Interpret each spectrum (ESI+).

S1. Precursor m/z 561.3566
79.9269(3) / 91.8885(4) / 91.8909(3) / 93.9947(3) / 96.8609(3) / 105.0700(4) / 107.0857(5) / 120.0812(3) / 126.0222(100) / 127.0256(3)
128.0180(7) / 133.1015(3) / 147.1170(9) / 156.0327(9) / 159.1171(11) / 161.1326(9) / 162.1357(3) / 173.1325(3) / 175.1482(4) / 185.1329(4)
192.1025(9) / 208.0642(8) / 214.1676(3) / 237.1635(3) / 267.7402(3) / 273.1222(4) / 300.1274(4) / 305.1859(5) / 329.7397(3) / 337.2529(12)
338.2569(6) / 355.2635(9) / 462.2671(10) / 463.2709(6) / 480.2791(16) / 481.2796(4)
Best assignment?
Likely formula C28H49NO7S ([M+NH4]+, ion C28H53N2O7S+). Class: Steroids and steroid derivatives. This scan alone may not settle the call. RT 3.3 min.
Structure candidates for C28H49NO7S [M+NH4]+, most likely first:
  CCC1C(O)C2C3CCC(C(C)CCC(=O)NCCS(=O)(=O)O)C3(C)CC(O)C2C2(C)CCC(O)CC12: 0.15
  CCOC1CC2CC(O)CCC2(C)C2CC(O)C3(C)C(C(C)CCC(=O)NCCS(=O)(=O)O)CCC3C12 (in silico): 0.04
  CCOC1CCC2(C)C(C1)CC(O)C1C2CC(O)C2(C)C(C(C)CCC(=O)NCCS(=O)(=O)O)CCC12 (in silico): 0.04
  not listed: 0.77
Peak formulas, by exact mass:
  m/z 107.0857 C8H11+
  m/z 126.0222 C2H8NO3S+
  m/z 147.1170 C11H15+
  m/z 156.0327 C3H10NO4S+
  m/z 159.1171 C12H15+
  m/z 161.1326 C12H17+
  m/z 192.1025 C11H14NO2+
  m/z 208.0642 C7H14NO4S+
  m/z 305.1859 C17H25N2O3+
  m/z 337.2529 C16H37N2O3S+
  m/z 462.2671 C26H40NO4S+ loss of C2H13NO3
  m/z 463.2709 C23H43O7S+ loss of C5H10N2
  m/z 480.2791 C26H42NO5S+ loss of C2H11NO2

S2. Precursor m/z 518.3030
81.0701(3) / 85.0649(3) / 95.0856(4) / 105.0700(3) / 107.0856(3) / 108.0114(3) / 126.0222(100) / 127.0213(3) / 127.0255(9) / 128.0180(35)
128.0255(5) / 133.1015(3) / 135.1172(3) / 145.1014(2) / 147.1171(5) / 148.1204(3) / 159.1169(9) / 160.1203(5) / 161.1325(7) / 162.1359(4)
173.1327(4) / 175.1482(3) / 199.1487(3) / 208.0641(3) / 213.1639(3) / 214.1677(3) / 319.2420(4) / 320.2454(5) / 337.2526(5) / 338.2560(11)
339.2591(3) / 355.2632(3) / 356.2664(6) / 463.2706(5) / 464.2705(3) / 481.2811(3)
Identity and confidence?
By mass alone: 161.1325 C12H17+, 159.1169 C12H15+. RT 3.3 min.

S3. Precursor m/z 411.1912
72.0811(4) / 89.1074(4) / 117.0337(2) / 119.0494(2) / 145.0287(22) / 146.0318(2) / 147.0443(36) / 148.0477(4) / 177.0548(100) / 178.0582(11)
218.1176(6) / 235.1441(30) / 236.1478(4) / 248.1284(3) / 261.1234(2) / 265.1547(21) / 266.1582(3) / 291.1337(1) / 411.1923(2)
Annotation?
[M+H]+ of C23H26N2O5, probably COc1cc(C=CC(=O)NCCCCNC(=O)C=Cc2ccc(O)cc2)ccc1O. Class: Cinnamic acids and derivatives. RT 3.4 min.
Structure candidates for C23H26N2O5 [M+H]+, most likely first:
  COc1cc(C=CC(=O)NCCCCNC(=O)C=Cc2ccc(O)cc2)ccc1O: 0.72
  Coumaroyl feruloylputrescine, COc1cc(C=CC(=O)N(CCCCN)C(=O)C=Cc2ccc(O)cc2)ccc1O: 0.04
  not listed: 0.24
Peak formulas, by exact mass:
  m/z 145.0287 C9H5O2+
  m/z 147.0443 C9H7O2+ coumaroyl acylium
  m/z 177.0548 C10H9O3+ feruloyl acylium
  m/z 218.1176 C13H16NO2+ from *CCCCNC(=O)C=Cc1ccc(O)cc1
  m/z 235.1441 C13H19N2O2+ from *NCCCCNC(=O)C=Cc1ccc(O)cc1
  m/z 265.1547 C14H21N2O3+
  m/z 411.1923 precursor

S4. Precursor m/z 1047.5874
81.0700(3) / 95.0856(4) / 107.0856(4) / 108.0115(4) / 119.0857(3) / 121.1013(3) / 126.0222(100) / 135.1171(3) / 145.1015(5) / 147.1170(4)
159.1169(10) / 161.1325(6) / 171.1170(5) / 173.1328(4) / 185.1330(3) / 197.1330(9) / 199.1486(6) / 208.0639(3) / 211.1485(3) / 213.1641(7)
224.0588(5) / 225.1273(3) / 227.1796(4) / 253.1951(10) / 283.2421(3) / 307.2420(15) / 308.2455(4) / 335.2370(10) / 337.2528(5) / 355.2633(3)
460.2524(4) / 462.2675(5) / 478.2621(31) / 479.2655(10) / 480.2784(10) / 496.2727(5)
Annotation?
By mass alone: 161.1325 C12H17+, 159.1169 C12H15+. RT 3.4 min.

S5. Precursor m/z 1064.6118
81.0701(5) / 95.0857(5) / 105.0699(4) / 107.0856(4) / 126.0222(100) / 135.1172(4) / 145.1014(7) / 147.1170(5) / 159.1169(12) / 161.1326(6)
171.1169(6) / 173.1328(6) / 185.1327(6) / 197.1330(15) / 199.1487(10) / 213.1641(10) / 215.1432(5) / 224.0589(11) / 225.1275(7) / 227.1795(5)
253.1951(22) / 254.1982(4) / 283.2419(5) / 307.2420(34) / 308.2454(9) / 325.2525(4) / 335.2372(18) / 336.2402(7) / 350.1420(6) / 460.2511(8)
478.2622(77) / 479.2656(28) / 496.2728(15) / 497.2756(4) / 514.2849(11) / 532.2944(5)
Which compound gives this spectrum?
By mass alone: 173.1328 C13H17+, 171.1169 C13H15+, 161.1326 C12H17+, 159.1169 C12H15+, 147.1170 C11H15+, 145.1014 C11H13+, 81.0701 C6H9+. RT 3.4 min.

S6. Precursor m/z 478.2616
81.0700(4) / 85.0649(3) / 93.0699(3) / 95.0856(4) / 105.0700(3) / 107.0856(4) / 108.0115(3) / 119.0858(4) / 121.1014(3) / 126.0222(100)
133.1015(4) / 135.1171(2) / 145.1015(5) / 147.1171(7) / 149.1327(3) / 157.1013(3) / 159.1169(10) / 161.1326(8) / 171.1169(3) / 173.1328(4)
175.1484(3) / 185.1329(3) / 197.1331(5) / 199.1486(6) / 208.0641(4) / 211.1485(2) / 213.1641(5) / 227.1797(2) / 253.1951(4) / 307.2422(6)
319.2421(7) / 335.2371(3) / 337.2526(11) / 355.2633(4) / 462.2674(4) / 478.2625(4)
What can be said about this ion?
Best ion formula, uncertain: C26H40NO5S+. Possibly formed in the source. RT 3.4 min.
Peak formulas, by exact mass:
  m/z 81.0700 C6H9+
  m/z 126.0222 C2H8NO3S+
  m/z 133.1015 C10H13+
  m/z 145.1015 C11H13+
  m/z 147.1171 C11H15+
  m/z 159.1169 C12H15+
  m/z 161.1326 C12H17+
  m/z 173.1328 C13H17+
  m/z 197.1331 C15H17+
  m/z 199.1486 C15H19+
  m/z 213.1641 C16H21+
  m/z 253.1951 C19H25+
  m/z 307.2422 C23H31+
  m/z 319.2421 C24H31+
  m/z 337.2526 C24H33O+
  m/z 478.2625 precursor

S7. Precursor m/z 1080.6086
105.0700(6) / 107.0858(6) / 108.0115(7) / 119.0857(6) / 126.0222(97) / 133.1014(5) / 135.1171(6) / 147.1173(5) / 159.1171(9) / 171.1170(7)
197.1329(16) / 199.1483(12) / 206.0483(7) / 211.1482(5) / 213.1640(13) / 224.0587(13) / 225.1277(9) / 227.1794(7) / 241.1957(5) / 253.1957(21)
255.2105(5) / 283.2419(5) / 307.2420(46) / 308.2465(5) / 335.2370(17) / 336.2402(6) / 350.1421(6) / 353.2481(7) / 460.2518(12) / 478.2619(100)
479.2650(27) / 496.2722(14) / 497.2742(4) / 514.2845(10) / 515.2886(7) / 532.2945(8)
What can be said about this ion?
Best ion formula, uncertain: C52H94N3O16S2+. Class: Steroids and steroid derivatives. Another ion of the same compound would help confirm this. RT 3.4 min.
Peak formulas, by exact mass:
  m/z 105.0700 C8H9+
  m/z 107.0858 C8H11+
  m/z 108.0115 C2H6NO2S+
  m/z 119.0857 C9H11+
  m/z 126.0222 C2H8NO3S+
  m/z 133.1014 C10H13+
  m/z 135.1171 C10H15+
  m/z 147.1173 C11H15+
  m/z 159.1171 C12H15+
  m/z 171.1170 C13H15+
  m/z 197.1329 C15H17+
  m/z 199.1483 C15H19+
  m/z 206.0483 C7H12NO4S+
  m/z 211.1482 C16H19+
  m/z 213.1640 C16H21+
  m/z 224.0587 C7H14NO5S+
  m/z 227.1794 C17H23+
  m/z 241.1957 C18H25+
  m/z 253.1957 C19H25+
  m/z 255.2105 C19H27+
  m/z 283.2419 C21H31+

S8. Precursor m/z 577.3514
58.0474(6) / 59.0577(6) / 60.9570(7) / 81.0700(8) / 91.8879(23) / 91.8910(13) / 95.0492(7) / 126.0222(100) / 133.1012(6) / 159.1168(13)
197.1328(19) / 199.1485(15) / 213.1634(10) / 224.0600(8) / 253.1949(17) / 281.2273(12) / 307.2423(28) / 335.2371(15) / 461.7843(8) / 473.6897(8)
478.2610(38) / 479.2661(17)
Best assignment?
Likely formula C28H49NO8S ([M+NH4]+, ion C28H53N2O8S+). Class: Steroids and steroid derivatives. RT 3.4 min.
Peak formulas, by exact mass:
  m/z 81.0700 C6H9+
  m/z 95.0492 C6H7O+
  m/z 126.0222 C2H8NO3S+
  m/z 133.1012 C10H13+
  m/z 159.1168 C12H15+
  m/z 197.1328 C15H17+
  m/z 199.1485 C15H19+
  m/z 213.1634 C16H21+
  m/z 224.0600 C7H14NO5S+
  m/z 253.1949 C19H25+
  m/z 281.2273 C21H29+
  m/z 335.2371 C16H35N2O3S+
  m/z 478.2610 C26H40NO5S+ loss of C2H13NO3

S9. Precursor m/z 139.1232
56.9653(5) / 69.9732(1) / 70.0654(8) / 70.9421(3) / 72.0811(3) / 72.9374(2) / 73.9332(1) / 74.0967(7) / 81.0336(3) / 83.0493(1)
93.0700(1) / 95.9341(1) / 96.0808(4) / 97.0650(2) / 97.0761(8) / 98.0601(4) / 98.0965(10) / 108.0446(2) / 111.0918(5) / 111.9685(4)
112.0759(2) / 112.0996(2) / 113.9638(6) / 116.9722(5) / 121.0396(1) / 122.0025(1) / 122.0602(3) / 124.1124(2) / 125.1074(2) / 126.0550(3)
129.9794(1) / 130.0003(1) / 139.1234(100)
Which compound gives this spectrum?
Best ion formula, uncertain: C8H15N2+. This scan alone may not settle the call. RT 3.5 min.

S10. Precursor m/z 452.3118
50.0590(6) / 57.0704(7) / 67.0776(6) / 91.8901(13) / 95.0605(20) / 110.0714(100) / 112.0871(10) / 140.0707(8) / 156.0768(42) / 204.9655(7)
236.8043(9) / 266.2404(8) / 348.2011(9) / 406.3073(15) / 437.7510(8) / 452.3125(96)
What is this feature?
Likely formula C24H41N3O5 ([M+H]+, ion C24H42N3O5+). RT 3.5 min.
Structure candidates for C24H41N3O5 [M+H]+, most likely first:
  O=C(O)CCCCCCCCCCCCCCCCC(=O)NC(Cc1cnc[nH]1)C(=O)O (in silico): 0.22
  not listed: 0.78
Peak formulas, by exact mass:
  m/z 57.0704 C4H9+
  m/z 95.0605 C5H7N2+
  m/z 110.0714 C5H8N3+
  m/z 112.0871 C5H10N3+
  m/z 140.0707 C7H10NO2+
  m/z 156.0768 C6H10N3O2+
  m/z 406.3073 C23H40N3O3+ loss of CH2O2
  m/z 452.3125 precursor

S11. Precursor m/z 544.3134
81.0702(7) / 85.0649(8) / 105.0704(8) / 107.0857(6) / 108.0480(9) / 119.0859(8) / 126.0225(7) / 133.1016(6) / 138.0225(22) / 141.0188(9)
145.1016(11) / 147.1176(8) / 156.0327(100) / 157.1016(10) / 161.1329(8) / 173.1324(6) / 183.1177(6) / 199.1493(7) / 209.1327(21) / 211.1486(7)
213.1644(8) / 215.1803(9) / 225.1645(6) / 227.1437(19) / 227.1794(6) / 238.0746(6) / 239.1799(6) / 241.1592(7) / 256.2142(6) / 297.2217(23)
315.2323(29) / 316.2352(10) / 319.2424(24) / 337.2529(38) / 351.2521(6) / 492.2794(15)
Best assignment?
By mass alone: 173.1324 C13H17+, 161.1329 C12H17+, 157.1016 C12H13+, 147.1176 C11H15+, 145.1016 C11H13+, 133.1016 C10H13+, 119.0859 C9H11+, 107.0857 C8H11+, 105.0704 C8H9+, 81.0702 C6H9+. RT 3.5 min.

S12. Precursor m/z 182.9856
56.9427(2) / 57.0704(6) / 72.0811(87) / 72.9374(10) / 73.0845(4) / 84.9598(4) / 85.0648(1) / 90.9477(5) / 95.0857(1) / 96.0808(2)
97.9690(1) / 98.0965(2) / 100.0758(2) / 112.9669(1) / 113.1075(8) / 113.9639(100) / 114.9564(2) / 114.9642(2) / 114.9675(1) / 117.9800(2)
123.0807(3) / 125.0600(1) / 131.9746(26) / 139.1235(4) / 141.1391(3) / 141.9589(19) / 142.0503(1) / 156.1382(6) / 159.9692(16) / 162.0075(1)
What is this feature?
Reads as iron adduct ion (FeC5H7N2O2+). RT 3.5 min.

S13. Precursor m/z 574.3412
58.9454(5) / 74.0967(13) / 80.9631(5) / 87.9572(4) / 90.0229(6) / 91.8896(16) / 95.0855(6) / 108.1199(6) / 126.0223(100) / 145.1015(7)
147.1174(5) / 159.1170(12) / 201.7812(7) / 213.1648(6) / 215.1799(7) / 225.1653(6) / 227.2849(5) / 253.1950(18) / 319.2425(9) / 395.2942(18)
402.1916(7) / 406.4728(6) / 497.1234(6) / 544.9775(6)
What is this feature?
Best ion formula, uncertain: C29H52NO8S+. Class: Steroids and steroid derivatives. RT 3.6 min.
Peak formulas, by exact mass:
  m/z 74.0967 C4H12N+
  m/z 95.0855 C7H11+
  m/z 126.0223 C2H8NO3S+
  m/z 145.1015 C11H13+
  m/z 147.1174 C11H15+
  m/z 159.1170 C12H15+
  m/z 213.1648 C16H21+
  m/z 215.1799 C16H23+
  m/z 225.1653 C17H21+
  m/z 253.1950 C19H25+
  m/z 395.2942 C27H39O2+

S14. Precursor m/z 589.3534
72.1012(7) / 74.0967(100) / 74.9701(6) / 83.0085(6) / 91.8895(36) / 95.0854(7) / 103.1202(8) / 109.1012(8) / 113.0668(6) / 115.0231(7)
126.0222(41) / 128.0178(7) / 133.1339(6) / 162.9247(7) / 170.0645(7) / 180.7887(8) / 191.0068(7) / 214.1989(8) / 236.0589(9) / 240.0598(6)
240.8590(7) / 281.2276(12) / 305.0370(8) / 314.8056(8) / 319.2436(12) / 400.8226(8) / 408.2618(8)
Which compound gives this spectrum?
Best ion formula, uncertain: C29H53N2O8S+. Another ion of the same compound would help confirm this. RT 3.6 min.
Peak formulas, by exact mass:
  m/z 74.0967 C4H12N+
  m/z 95.0854 C7H11+
  m/z 109.1012 C8H13+
  m/z 126.0222 C2H8NO3S+
  m/z 133.1339 C6H17N2O+
  m/z 170.0645 C8H12NOS+
  m/z 236.0589 C8H14NO5S+
  m/z 281.2276 C21H29+

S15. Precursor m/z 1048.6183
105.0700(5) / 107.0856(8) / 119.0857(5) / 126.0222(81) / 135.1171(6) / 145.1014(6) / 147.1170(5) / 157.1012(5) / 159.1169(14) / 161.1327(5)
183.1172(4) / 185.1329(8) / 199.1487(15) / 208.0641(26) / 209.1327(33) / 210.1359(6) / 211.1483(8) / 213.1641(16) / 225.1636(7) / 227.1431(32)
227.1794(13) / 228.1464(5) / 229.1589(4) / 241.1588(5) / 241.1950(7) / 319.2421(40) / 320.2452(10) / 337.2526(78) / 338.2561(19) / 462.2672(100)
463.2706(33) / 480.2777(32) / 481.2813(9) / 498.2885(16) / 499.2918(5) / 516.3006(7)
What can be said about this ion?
Likely Taurocholic acid, CC(CCC(=O)NCCS(=O)(=O)O)C1CCC2C3C(O)CC4CC(O)CCC4(C)C3CC(O)C12C or a close isomer (C26H45NO7S, [2M+NH4]+). Class: Steroids and steroid derivatives. Another ion of the same compound would help confirm this. RT 3.6 min.
Peak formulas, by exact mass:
  m/z 105.0700 C8H9+
  m/z 107.0856 C8H11+
  m/z 119.0857 C9H11+
  m/z 126.0222 C2H8NO3S+
  m/z 135.1171 C10H15+
  m/z 145.1014 C11H13+
  m/z 147.1170 C11H15+
  m/z 157.1012 C12H13+
  m/z 159.1169 C12H15+
  m/z 161.1327 C12H17+
  m/z 183.1172 C14H15+
  m/z 185.1329 C14H17+
  m/z 199.1487 C15H19+
  m/z 208.0641 C7H14NO4S+
  m/z 211.1483 C16H19+
  m/z 213.1641 C16H21+
  m/z 225.1636 C17H21+
  m/z 227.1431 C16H19O+
  m/z 227.1794 C17H23+
  m/z 229.1589 C16H21O+
  m/z 241.1588 C17H21O+
  m/z 241.1950 C18H25+

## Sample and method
Organism: Mus musculus
Mass spectrometer: Q Exactive
Run details: material: feces
Project: Mono-Colonized GF Reporter Mice
MassIVE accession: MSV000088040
